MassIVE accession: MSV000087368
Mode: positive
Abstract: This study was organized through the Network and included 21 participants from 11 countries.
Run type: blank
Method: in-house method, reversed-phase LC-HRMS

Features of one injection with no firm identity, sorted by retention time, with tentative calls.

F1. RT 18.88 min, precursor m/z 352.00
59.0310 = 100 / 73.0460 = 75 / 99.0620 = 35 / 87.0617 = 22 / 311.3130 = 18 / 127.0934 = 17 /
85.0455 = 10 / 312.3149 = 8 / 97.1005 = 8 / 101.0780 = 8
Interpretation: Not annotated.

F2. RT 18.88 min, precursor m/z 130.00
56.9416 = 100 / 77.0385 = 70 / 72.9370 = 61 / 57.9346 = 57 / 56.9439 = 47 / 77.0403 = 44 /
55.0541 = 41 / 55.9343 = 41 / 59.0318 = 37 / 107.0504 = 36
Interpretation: Unknown.

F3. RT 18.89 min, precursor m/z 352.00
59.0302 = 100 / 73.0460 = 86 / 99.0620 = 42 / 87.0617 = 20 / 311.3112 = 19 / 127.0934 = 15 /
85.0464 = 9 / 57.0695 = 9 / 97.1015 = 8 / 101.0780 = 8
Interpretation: Small ions: 97.1015 C7H13+, 57.0695 C4H9+.

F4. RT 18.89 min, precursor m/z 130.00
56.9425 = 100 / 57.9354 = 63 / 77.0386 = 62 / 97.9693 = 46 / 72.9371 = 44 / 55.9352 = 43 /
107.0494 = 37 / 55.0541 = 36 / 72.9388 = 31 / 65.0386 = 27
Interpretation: No confident match or formula.

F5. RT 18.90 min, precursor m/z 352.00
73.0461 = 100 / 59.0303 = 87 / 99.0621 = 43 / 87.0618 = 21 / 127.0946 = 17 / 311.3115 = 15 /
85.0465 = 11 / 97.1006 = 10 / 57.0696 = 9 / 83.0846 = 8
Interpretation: Small ions: 57.0696 C4H9+.

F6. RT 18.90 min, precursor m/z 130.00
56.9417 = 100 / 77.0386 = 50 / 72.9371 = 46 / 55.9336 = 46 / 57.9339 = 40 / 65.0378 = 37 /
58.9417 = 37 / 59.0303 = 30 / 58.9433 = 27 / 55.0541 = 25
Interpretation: Unknown.

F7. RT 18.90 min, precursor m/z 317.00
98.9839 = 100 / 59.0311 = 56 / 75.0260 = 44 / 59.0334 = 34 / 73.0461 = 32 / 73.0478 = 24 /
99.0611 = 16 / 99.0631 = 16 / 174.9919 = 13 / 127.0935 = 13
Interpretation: No annotation.

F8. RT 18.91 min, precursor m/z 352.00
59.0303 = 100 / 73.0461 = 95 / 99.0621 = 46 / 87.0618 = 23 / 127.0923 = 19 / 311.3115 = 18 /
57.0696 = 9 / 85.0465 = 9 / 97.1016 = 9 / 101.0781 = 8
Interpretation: Small ions: 97.1016 C7H13+, 57.0696 C4H9+.

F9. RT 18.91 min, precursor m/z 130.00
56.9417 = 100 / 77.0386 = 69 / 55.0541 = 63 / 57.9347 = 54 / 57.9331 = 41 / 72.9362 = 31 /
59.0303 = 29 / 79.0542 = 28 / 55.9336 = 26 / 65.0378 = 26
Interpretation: Not annotated.

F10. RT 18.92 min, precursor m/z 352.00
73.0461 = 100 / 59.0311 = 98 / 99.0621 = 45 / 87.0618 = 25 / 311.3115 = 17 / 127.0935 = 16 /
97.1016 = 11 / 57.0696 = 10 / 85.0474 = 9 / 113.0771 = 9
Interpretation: Small ions: 97.1016 C7H13+, 57.0696 C4H9+.

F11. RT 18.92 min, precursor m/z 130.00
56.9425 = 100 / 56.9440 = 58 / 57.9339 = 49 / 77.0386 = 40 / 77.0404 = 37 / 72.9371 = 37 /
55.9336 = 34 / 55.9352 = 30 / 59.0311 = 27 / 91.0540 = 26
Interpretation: Not annotated.

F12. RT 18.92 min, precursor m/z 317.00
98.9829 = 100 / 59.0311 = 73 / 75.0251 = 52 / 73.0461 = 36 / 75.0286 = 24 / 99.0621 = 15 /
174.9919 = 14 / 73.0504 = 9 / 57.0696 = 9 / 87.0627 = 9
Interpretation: Small ions: 57.0696 C4H9+.

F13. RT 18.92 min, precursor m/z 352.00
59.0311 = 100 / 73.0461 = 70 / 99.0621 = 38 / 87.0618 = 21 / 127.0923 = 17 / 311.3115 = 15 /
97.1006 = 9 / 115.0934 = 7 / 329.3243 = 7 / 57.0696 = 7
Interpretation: Small ions: 57.0696 C4H9+.

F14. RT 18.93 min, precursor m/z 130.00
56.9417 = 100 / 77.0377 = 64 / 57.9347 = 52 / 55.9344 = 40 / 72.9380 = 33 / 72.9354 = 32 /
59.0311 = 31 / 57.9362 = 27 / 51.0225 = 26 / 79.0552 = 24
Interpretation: No confident match or formula.

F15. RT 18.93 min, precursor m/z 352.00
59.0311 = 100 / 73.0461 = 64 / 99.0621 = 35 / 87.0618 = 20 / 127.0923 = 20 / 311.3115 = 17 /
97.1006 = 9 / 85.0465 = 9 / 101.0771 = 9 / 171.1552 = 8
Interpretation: Unknown.

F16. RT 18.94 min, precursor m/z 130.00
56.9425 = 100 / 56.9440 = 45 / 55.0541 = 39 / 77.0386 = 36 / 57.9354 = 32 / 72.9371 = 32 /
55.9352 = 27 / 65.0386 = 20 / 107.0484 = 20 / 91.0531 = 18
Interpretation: No annotation.

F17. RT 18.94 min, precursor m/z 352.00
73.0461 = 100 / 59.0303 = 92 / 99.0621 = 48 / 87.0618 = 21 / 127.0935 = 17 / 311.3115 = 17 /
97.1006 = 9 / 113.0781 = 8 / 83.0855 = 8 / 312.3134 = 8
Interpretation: Small ions: 83.0855 C6H11+.

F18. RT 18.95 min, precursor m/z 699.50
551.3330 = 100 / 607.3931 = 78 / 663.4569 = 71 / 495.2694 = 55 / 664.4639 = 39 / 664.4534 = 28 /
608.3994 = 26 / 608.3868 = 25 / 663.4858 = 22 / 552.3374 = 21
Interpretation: Unknown.

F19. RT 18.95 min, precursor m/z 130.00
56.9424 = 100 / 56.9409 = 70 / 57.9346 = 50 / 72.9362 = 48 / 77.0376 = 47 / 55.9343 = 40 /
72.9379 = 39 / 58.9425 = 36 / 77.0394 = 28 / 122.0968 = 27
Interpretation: Unassigned.

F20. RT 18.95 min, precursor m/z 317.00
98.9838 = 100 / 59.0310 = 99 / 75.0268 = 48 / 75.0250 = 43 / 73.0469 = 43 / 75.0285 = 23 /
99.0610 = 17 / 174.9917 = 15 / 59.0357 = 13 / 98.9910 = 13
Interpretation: No annotation.

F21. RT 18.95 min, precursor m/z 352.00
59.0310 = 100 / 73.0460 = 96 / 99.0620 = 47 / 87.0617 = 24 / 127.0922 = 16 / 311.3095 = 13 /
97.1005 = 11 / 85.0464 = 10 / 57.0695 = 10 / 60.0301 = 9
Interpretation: Small ions: 57.0695 C4H9+.

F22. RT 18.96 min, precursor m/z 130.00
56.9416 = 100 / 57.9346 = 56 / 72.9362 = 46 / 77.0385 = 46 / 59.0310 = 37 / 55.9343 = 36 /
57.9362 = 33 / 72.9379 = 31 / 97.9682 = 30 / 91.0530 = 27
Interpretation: No annotation.

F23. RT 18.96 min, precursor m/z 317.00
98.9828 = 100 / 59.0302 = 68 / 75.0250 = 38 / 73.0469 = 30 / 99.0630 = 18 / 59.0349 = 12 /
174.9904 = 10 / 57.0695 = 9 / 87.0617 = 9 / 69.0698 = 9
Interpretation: Small ions: 69.0698 C5H9+, 57.0695 C4H9+.

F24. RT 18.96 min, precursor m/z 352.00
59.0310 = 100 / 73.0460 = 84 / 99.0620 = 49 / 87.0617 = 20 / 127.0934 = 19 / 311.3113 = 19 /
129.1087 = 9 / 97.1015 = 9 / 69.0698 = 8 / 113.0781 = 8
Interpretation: Small ions: 97.1015 C7H13+, 69.0698 C5H9+.

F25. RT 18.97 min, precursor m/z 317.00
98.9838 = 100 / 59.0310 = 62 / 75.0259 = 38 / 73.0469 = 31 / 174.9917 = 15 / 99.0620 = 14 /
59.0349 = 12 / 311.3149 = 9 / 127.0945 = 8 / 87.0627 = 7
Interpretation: No annotation.

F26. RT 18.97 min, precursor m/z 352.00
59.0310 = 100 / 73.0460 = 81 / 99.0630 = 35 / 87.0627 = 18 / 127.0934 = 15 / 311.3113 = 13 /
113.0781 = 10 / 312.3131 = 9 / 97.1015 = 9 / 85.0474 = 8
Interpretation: Small ions: 97.1015 C7H13+.

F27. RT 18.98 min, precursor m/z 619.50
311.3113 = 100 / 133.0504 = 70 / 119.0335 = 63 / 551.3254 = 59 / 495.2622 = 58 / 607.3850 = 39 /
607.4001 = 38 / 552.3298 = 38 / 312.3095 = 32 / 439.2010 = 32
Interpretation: No confident match or formula.

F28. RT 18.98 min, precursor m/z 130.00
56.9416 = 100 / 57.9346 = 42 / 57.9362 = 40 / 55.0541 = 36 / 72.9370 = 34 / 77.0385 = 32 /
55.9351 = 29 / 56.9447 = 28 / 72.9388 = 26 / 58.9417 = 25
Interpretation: No confident match or formula.

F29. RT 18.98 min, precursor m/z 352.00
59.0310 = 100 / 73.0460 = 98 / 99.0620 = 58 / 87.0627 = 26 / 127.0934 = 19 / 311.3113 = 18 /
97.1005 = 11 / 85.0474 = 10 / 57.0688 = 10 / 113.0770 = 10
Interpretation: Unknown.

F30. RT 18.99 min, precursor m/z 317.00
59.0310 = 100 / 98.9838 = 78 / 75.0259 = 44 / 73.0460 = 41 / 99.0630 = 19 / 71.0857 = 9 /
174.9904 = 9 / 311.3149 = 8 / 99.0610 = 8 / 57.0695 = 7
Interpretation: Small ions: 71.0857 C5H11+, 57.0695 C4H9+.

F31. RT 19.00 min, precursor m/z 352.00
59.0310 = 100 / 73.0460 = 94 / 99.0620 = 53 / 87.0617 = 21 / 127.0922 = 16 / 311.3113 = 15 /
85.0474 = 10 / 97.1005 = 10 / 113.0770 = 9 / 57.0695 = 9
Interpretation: Small ions: 57.0695 C4H9+.

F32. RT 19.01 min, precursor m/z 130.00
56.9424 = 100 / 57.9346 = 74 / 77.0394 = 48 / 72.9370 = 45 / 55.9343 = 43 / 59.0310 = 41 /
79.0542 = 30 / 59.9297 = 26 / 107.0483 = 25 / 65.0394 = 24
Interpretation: Unknown.

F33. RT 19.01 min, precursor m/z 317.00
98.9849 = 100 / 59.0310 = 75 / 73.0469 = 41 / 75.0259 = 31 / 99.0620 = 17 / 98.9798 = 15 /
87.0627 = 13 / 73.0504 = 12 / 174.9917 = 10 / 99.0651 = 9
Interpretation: Unknown.

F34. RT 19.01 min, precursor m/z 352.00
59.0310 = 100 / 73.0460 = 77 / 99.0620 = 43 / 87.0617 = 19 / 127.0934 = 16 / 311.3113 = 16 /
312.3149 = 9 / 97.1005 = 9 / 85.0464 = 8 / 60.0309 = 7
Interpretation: No confident match or formula.
